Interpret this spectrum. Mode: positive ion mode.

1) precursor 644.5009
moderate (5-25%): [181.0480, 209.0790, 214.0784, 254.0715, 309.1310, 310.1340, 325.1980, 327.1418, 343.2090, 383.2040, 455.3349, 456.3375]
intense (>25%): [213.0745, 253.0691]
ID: Best ion formula, uncertain: C36H68NO8+. The selected precursor is its M+2 isotope peak. RT 16.9 min.

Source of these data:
Source: Euphorbia lathyris
MS platform: Maxis II q-TOF
Study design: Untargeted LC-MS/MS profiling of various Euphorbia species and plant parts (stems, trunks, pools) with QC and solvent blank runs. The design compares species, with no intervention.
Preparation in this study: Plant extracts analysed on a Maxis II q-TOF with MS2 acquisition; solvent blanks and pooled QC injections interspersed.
Sample metadata: material: stem
Study: Various plant parts
